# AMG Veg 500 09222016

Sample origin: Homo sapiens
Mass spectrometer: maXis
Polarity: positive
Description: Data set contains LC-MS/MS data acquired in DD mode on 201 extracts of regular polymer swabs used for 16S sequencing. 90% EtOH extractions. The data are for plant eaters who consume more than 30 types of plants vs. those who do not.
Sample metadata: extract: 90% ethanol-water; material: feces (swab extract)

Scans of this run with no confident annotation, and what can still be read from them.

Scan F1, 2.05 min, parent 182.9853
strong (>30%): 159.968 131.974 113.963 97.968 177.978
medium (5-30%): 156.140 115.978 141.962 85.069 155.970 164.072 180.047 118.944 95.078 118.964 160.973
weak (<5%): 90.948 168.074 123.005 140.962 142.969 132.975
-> Reads as inorganic or metal-containing ion. Estimated probability 0.80.

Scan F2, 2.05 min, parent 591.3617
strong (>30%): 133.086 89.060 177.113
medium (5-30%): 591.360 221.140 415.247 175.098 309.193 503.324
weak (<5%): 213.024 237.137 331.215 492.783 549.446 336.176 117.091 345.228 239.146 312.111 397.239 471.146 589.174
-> Small ions: 133.086 C6H13O3+, 89.060 C4H9O2+. Possible markers: 133.086 (polyethylene glycol unit), 89.060 (polyethylene glycol unit).

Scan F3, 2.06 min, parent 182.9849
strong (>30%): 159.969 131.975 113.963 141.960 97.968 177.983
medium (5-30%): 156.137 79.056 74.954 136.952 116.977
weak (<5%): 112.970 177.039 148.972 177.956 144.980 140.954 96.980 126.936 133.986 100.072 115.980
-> Reads as inorganic or metal-containing ion. Estimated probability 0.80.

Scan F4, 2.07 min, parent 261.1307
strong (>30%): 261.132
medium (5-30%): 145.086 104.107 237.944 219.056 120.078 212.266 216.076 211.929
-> The ion is C10H22NaO6+. This ion alone may not settle the call.

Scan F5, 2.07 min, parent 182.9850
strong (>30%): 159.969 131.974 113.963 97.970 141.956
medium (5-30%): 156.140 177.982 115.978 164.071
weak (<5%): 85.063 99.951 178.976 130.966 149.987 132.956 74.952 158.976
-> Reads as inorganic or metal-containing ion. Estimated probability 0.80.

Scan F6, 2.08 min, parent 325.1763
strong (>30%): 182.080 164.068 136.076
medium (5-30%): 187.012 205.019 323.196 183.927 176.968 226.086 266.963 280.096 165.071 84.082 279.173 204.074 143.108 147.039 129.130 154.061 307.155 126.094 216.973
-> Tentative composition C16H25N2O5+. This spectrum alone may not be enough to confirm it.

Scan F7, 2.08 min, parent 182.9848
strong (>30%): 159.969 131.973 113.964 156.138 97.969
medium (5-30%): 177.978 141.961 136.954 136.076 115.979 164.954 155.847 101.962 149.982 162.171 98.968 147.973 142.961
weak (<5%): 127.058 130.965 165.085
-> Reads as inorganic or metal-containing ion. Estimated probability 0.80.

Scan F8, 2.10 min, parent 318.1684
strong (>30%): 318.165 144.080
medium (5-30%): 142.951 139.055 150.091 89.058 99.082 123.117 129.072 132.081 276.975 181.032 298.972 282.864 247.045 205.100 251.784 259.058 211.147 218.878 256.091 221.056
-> Small ions: 150.091 C9H12NO+, 144.080 C10H10N+, 132.081 C9H10N+, 123.117 C9H15+.

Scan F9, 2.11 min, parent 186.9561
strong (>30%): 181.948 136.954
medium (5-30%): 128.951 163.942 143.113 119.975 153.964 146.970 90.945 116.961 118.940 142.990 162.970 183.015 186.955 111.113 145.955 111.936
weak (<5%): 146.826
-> Reads as inorganic or metal-containing ion. Estimated probability 0.65.

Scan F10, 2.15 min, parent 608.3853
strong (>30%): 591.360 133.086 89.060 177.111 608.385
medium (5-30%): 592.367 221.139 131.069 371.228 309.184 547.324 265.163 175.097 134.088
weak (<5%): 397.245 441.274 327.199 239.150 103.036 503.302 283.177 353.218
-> The ion is C26H58NO14+. Estimated probability 1.00.
Assigned peaks: 89.060 C4H9O2+ | 131.069 C6H11O3+ | 133.086 C6H13O3+ | 175.097 C8H15O4+ | 177.111 C8H17O4+ | 221.139 C10H21O5+ | 265.163 C12H25O6+ | 309.184 C21H25O2+ | 608.385 C26H58NO14+ (precursor)

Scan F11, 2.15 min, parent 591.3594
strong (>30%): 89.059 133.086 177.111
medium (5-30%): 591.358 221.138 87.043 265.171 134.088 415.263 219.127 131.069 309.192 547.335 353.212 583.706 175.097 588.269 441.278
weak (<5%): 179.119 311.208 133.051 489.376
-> [M+H]+ of C26H54O14, probably HO-PEG13-OH, OCCOCCOCCOCCOCCOCCOCCOCCOCCOCCOCCOCCOCCO. A better scan would help confirm this. Estimated probability 0.86.
Structure candidates for C26H54O14 [M+H]+, most likely first: 0.86 HO-PEG13-OH, OCCOCCOCCOCCOCCOCCOCCOCCOCCOCCOCCOCCOCCO | 0.14 none of these
Assigned peaks: 89.059 C4H9O2+ (*CCOCCO) | 133.086 C6H13O3+ (*CCOCCOCCO) | 175.097 C8H15O4+ | 177.111 C8H17O4+ (*CCOCCOCCOCCO) | 221.138 C10H21O5+ (*CCOCCOCCOCCOCCO) | 591.358 C26H55O14+ (precursor)

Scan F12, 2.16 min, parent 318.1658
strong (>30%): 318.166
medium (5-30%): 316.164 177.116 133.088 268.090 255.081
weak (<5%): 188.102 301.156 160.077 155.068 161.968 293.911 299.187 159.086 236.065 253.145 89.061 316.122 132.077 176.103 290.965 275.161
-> Tentative composition C13H24N3O6+. This spectrum alone may not be enough to confirm it.

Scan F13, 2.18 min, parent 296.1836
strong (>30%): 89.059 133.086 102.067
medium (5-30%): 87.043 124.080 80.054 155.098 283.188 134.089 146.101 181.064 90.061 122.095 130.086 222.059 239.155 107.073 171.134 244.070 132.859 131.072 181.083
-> Small ions: 133.086 C6H13O3+, 130.086 C6H12NO2+, 89.059 C4H9O2+, 87.043 C4H7O2+. Possible markers: 133.086 (polyethylene glycol unit), 89.059 (polyethylene glycol unit).

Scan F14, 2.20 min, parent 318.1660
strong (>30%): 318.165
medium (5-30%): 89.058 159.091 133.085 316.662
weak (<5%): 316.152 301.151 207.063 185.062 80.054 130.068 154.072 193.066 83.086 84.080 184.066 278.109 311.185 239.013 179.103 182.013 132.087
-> Tentative composition C13H24N3O6+. This spectrum alone may not be enough to confirm it.

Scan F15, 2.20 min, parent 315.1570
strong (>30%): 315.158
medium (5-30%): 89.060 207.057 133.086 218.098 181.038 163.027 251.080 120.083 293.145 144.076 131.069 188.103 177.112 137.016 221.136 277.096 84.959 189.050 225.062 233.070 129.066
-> Small ions: 144.076 C5H10N3O2+, 133.086 C6H13O3+, 129.066 C5H9N2O2+, 89.060 C4H9O2+. Possible markers: 133.086 (polyethylene glycol unit), 89.060 (polyethylene glycol unit).

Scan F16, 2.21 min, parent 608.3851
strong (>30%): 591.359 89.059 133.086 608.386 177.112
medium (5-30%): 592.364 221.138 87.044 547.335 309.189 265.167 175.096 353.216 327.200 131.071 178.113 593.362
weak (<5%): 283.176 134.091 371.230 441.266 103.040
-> [M+NH4]+ of C26H54O14, probably HO-PEG13-OH, OCCOCCOCCOCCOCCOCCOCCOCCOCCOCCOCCOCCOCCO. Estimated probability 0.86.
Structure candidates for C26H54O14 [M+NH4]+, most likely first: 0.86 HO-PEG13-OH, OCCOCCOCCOCCOCCOCCOCCOCCOCCOCCOCCOCCOCCO | 0.14 none of these
Assigned peaks: 87.044 C4H7O2+ | 89.059 C4H9O2+ (*CCOCCO) | 131.071 C6H11O3+ | 133.086 C6H13O3+ (*CCOCCOCCO) | 175.096 C8H15O4+ | 177.112 C8H17O4+ (*CCOCCOCCOCCO) | 221.138 C10H21O5+ (*CCOCCOCCOCCOCCO) | 309.189 C14H29O7+ (*CCOCCOCCOCCOCCOCCOCCO) | 327.200 C14H31O8+ (*OCCOCCOCCOCCOCCOCCOCCO) | 591.359 C26H55O14+ | 608.386 C26H58NO14+ (precursor)

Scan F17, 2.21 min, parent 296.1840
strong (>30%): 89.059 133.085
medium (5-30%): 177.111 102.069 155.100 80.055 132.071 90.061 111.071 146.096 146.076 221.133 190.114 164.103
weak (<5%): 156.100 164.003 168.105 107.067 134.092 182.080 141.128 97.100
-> Small ions: 146.096 C10H12N+, 89.059 C4H9O2+. Possible markers: 89.059 (polyethylene glycol unit).

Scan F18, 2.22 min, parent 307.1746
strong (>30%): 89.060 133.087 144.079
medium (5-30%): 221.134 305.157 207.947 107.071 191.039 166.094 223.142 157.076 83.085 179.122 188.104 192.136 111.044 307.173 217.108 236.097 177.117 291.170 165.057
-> Small ions: 111.044 C6H7O2+, 89.060 C4H9O2+, 83.085 C6H11+. Possible markers: 89.060 (polyethylene glycol unit).

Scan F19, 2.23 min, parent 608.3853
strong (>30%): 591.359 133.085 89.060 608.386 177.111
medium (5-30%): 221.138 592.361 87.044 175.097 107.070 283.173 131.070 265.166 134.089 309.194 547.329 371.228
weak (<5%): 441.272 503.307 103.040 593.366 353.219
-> [M+NH4]+ of C26H54O14, probably HO-PEG13-OH, OCCOCCOCCOCCOCCOCCOCCOCCOCCOCCOCCOCCOCCO. Likely class: Organooxygen compounds. Estimated probability 0.86.
Structure candidates for C26H54O14 [M+NH4]+, most likely first: 0.86 HO-PEG13-OH, OCCOCCOCCOCCOCCOCCOCCOCCOCCOCCOCCOCCOCCO | 0.14 none of these
Assigned peaks: 87.044 C4H7O2+ | 89.060 C4H9O2+ (*CCOCCO) | 107.070 C4H11O3+ (*OCCOCCO) | 131.070 C6H11O3+ | 133.085 C6H13O3+ (*CCOCCOCCO) | 177.111 C8H17O4+ (*CCOCCOCCOCCO) | 221.138 C10H21O5+ (*CCOCCOCCOCCOCCO) | 503.307 C22H47O12+ (*OCCOCCOCCOCCOCCOCCOCCOCCOCCOCCOCCO) | 591.359 C26H55O14+ | 608.386 C26H58NO14+ (precursor)

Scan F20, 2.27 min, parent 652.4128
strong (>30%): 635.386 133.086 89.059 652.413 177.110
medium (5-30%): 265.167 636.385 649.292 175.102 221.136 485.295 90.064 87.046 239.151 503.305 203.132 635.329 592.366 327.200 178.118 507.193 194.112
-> The ion is C28H62NO15+.

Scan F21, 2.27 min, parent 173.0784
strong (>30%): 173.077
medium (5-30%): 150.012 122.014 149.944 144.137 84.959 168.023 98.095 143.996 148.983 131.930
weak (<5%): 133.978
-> Tentative composition C6H14NaO4+. This spectrum alone may not be enough to confirm it.

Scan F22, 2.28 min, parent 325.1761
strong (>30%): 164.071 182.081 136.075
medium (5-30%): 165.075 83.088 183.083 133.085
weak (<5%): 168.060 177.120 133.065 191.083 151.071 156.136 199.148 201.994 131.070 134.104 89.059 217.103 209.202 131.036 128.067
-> Tentative composition C16H25N2O5+. This spectrum alone may not be enough to confirm it. Estimated probability 0.71.
Assigned peaks: 133.065 C9H9O+ | 133.085 C6H13O3+ | 136.075 C8H10NO+ | 164.071 C9H10NO2+ | 182.081 C9H12NO3+
